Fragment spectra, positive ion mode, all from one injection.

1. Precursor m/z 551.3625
{551.3641, 64%} (C32H47N4O4+ (precursor))
{549.4325, 3%}
{549.3417, 13%}
{548.3627, 3%}
{533.3218, 1%}
{457.1805, 2%}
{443.2375, 1%}
{435.2371, 1%}
{428.2845, 4%}
{427.2835, 27%}
{426.2803, 100%} (C30H36NO+ (C2H11N3O3 lost))
{425.2724, 4%}
{424.2639, 3%}
{389.2949, 2%}
{388.2896, 7%}
{331.0656, 2%}
{315.1636, 2%}
{313.1455, 3%}
{313.0971, 2%}
{311.1924, 2%}
{311.1548, 2%}
{302.1967, 8%}
{301.1942, 44%}
{300.1856, 22%} (C18H24N2O2+•)
{299.1794, 7%} (C23H23+)
{295.0889, 2%}
{262.1179, 2%}
{261.1132, 12%}
{197.0153, 2%}
{180.1049, 2%}
{166.0891, 2%}
{163.0771, 3%}
{162.0770, 1%}
{126.0943, 4%}
{125.0973, 2%}
{107.0871, 1%}
Annotation: Best ion formula, uncertain: C32H47N4O4+. Elutes at 275 s.

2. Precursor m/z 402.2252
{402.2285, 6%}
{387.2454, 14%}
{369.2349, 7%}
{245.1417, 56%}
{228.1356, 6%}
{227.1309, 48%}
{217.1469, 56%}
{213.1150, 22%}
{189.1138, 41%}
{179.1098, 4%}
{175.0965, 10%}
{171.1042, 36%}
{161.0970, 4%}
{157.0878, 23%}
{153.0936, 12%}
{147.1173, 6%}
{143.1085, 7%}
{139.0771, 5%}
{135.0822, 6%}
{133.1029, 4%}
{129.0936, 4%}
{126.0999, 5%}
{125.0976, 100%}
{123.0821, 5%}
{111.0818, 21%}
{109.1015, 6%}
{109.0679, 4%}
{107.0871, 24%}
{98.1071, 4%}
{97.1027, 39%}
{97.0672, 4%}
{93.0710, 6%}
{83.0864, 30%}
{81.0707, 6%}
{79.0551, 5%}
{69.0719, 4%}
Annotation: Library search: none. Formula: undetermined. By mass alone: 147.1173 C11H15+, 125.0976 C8H13O+, 111.0818 C7H11O+, 109.1015 C8H13+, 93.0710 C7H9+, 83.0864 C6H11+, 81.0707 C6H9+. Elutes at 275 s.

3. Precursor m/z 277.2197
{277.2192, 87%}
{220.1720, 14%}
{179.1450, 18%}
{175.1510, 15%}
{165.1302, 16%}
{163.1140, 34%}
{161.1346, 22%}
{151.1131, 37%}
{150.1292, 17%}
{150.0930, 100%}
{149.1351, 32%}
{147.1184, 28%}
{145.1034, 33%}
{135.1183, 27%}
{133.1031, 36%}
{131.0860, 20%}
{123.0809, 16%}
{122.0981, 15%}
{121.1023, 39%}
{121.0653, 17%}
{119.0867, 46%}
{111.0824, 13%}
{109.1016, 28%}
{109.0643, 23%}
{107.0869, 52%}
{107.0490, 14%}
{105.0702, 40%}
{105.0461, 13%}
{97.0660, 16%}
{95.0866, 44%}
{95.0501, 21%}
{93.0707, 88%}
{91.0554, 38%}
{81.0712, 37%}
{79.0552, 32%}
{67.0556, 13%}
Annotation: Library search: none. Formula: undetermined. By mass alone: 147.1184 C11H15+, 67.0556 C5H7+. Elutes at 278 s.

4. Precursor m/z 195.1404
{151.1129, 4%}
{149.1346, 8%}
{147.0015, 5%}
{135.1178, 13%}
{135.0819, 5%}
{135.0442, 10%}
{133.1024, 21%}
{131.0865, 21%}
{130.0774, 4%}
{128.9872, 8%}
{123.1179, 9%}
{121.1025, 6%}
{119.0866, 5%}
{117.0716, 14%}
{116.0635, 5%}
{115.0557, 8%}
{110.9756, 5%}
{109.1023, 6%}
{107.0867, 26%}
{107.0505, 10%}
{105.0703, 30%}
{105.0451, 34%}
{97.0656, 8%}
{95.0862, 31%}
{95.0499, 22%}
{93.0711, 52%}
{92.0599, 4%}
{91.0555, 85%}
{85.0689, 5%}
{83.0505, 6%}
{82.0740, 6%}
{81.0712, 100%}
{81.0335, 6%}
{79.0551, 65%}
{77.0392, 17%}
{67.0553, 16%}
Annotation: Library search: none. Formula: undetermined. By mass alone: 135.1178 C10H15+, 135.0819 C9H11O+, 133.1024 C10H13+, 123.1179 C9H15+, 121.1025 C9H13+, 119.0866 C9H11+, 109.1023 C8H13+, 107.0867 C8H11+, 107.0505 C7H7O+, 105.0703 C8H9+, 97.0656 C6H9O+, 95.0862 C7H11+, 95.0499 C6H7O+, 93.0711 C7H9+, 91.0555 C7H7+, 83.0505 C5H7O+, 81.0712 C6H9+, 79.0551 C6H7+, 77.0392 C6H5+, 67.0553 C5H7+. Elutes at 279 s.

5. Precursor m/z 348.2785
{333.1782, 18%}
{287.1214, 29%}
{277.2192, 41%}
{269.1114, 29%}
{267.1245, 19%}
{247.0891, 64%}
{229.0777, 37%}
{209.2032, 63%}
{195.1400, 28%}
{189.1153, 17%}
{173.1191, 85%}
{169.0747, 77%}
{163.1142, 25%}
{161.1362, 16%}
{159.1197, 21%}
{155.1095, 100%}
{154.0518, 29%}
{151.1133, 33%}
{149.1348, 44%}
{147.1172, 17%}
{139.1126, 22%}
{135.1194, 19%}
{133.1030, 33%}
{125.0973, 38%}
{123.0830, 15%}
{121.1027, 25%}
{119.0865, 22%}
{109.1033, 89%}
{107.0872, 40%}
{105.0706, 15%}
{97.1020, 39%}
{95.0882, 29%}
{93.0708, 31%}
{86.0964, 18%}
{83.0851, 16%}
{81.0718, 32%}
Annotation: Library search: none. Formula: undetermined. By mass alone: 147.1172 C11H15+, 125.0973 C8H13O+, 121.1027 C9H13+, 119.0865 C9H11+, 105.0706 C8H9+, 97.1020 C7H13+, 93.0708 C7H9+, 86.0964 C5H12N+, 83.0851 C6H11+. Elutes at 281 s.

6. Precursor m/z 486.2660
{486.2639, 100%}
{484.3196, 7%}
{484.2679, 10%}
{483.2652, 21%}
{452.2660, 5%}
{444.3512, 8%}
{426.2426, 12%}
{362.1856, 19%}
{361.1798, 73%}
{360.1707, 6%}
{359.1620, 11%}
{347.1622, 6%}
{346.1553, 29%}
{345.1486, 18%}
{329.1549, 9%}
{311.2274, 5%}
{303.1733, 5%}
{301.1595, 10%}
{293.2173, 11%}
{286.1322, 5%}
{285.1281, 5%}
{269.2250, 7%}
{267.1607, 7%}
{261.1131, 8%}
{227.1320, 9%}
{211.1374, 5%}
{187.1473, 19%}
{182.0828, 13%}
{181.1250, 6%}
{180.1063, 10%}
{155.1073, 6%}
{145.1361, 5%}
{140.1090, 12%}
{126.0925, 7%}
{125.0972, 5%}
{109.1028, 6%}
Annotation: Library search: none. Formula: undetermined. Mass differences fit C2H4O2 to 426.2426. By mass alone: 126.0925 C7H12NO+, 125.0972 C8H13O+. Elutes at 283 s.

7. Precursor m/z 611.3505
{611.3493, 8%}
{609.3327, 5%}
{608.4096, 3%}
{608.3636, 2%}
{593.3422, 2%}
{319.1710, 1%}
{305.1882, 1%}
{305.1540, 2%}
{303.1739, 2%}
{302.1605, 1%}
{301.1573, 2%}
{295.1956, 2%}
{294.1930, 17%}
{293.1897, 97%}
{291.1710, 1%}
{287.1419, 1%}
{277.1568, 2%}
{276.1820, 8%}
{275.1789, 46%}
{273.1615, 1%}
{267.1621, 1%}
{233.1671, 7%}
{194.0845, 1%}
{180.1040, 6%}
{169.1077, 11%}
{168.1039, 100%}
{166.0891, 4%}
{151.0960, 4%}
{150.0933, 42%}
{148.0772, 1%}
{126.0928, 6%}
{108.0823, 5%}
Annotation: Likely formula C33H46N4O7 ([M+H]+, ion C33H47N4O7+). Elutes at 284 s.

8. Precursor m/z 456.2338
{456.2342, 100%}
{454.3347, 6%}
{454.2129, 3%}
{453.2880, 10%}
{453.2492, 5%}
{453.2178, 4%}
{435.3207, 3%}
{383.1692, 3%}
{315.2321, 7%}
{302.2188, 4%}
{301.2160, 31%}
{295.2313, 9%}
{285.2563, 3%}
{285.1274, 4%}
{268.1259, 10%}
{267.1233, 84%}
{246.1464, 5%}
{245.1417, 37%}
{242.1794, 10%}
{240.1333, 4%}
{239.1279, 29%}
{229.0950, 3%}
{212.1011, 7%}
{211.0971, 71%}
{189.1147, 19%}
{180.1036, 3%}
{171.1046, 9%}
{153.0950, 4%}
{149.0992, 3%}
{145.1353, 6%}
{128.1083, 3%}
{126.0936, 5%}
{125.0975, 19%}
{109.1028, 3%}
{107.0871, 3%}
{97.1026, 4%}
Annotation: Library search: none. Formula: undetermined. By mass alone: 125.0975 C8H13O+, 97.1026 C7H13+. Elutes at 286 s.

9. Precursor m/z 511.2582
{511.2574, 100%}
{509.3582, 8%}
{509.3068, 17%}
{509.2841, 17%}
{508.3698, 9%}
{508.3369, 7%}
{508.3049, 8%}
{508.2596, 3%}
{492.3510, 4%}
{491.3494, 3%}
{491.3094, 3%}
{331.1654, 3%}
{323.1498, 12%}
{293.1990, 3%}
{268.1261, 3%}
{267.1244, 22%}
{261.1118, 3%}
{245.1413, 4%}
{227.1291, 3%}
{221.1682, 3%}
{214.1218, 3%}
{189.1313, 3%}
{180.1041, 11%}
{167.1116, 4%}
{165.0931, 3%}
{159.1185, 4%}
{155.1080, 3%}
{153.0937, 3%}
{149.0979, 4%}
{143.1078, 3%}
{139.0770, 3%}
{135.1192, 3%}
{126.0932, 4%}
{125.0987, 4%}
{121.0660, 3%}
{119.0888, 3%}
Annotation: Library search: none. Formula: undetermined. By mass alone: 155.1080 C9H15O2+, 143.1078 C8H15O2+, 121.0660 C8H9O+. Elutes at 292 s.

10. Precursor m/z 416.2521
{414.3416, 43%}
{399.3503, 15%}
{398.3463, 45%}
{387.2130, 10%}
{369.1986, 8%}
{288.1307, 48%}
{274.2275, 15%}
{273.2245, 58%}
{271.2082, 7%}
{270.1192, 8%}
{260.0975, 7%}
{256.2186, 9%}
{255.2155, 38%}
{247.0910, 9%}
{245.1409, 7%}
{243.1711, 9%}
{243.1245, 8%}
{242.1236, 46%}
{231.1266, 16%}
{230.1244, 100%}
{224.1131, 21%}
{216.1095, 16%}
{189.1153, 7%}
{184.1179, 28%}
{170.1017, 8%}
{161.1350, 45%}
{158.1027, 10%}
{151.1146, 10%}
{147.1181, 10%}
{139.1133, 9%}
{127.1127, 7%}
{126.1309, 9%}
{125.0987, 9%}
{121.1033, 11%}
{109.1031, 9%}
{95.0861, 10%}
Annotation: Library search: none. Formula: undetermined. By mass alone: 147.1181 C11H15+, 139.1133 C9H15O+, 127.1127 C8H15O+, 95.0861 C7H11+. Elutes at 296 s.

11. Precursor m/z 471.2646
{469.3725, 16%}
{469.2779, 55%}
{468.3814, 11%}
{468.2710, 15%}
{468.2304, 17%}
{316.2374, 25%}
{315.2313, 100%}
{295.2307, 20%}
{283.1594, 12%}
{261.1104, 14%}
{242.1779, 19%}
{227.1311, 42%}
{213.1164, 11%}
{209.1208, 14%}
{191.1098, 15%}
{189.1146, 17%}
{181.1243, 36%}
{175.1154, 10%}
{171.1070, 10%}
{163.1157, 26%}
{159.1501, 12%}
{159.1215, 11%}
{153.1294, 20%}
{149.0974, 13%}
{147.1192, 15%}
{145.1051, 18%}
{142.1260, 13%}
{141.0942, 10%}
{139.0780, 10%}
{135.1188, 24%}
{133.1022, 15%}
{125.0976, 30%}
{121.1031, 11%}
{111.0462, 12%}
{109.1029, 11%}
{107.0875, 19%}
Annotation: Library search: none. Formula: undetermined. Mass differences fit C6H8O6 to 295.2307. By mass alone: 159.1501 C8H19N2O+, 149.0974 C10H13O+, 133.1022 C10H13+, 125.0976 C8H13O+. Elutes at 296 s.

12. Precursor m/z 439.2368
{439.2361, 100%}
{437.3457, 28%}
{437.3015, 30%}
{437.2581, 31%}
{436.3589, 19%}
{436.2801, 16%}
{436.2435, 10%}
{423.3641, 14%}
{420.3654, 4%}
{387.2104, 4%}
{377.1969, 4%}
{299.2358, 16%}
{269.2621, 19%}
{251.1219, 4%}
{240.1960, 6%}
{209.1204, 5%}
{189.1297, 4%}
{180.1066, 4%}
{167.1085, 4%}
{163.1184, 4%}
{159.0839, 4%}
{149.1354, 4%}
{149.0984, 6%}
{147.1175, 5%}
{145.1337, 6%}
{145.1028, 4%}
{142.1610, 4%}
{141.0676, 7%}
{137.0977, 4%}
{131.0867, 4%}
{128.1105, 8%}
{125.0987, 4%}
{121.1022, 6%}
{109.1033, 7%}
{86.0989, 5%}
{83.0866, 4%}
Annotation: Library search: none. Formula: undetermined. By mass alone: 147.1175 C11H15+, 137.0977 C9H13O+, 131.0867 C10H11+, 121.1022 C9H13+, 83.0866 C6H11+. Elutes at 299 s.

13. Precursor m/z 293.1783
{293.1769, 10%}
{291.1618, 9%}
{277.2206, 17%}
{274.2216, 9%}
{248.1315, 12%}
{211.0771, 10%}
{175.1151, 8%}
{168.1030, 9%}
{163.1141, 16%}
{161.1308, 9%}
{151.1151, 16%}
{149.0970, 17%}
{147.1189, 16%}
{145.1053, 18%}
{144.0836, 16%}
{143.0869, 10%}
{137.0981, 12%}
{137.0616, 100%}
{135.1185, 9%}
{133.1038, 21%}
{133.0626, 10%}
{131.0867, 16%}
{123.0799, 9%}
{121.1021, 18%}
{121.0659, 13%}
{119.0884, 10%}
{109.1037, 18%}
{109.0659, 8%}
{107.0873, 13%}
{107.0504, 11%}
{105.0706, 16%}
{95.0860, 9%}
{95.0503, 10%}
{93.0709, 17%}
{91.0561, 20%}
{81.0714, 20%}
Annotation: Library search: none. Formula: undetermined. Mass differences fit C6H10O4 to 147.1189. By mass alone: 143.0869 C11H11+, 131.0867 C10H11+, 121.1021 C9H13+, 105.0706 C8H9+, 95.0860 C7H11+, 93.0709 C7H9+. Elutes at 299 s.

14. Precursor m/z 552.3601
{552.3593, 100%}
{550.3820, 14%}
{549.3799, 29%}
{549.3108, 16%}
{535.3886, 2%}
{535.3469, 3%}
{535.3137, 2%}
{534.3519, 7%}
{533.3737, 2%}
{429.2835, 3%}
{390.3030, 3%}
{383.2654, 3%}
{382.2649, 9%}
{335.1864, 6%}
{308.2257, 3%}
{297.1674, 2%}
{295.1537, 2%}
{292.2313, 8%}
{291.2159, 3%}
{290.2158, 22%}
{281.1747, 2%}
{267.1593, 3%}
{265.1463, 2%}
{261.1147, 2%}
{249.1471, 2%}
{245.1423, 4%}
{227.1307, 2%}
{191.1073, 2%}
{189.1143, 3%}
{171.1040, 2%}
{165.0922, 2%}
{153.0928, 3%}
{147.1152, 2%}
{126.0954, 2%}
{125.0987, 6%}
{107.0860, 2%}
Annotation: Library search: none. Formula: undetermined. Mass differences fit H2O to 534.3519. By mass alone: 107.0860 C8H11+. Elutes at 299 s.

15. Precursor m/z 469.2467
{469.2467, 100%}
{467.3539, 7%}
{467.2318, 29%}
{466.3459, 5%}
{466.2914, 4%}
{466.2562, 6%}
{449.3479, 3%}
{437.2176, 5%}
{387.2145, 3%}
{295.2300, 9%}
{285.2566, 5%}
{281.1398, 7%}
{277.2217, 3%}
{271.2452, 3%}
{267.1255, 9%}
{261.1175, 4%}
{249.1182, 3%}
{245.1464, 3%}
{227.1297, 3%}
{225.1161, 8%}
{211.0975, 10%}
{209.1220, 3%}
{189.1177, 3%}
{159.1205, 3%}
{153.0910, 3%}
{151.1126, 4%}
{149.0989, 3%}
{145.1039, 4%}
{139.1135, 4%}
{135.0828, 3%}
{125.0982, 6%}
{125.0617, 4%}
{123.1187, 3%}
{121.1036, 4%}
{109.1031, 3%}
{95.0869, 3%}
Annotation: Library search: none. Formula: undetermined. By mass alone: 151.1126 C10H15O+, 95.0869 C7H11+. Elutes at 300 s.

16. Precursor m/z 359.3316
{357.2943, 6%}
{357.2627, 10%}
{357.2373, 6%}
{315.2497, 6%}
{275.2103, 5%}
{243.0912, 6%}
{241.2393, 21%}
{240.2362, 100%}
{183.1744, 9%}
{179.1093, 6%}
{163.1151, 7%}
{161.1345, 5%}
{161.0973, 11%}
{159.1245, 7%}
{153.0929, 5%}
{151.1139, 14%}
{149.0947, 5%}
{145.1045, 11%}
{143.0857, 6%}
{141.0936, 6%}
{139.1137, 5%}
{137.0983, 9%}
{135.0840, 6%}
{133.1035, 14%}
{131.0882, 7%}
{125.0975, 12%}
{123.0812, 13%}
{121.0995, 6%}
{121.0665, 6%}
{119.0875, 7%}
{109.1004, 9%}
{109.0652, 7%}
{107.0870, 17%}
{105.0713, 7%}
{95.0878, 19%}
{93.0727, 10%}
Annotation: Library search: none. Formula: undetermined. By mass alone: 143.0857 C11H11+, 125.0975 C8H13O+, 107.0870 C8H11+, 105.0713 C8H9+. Elutes at 303 s.

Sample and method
Sample origin: Homo sapiens
Mass spectrometer: impact
Study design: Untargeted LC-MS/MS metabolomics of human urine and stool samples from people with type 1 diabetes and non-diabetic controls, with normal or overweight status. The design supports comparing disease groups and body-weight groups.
Material: Urine
Method: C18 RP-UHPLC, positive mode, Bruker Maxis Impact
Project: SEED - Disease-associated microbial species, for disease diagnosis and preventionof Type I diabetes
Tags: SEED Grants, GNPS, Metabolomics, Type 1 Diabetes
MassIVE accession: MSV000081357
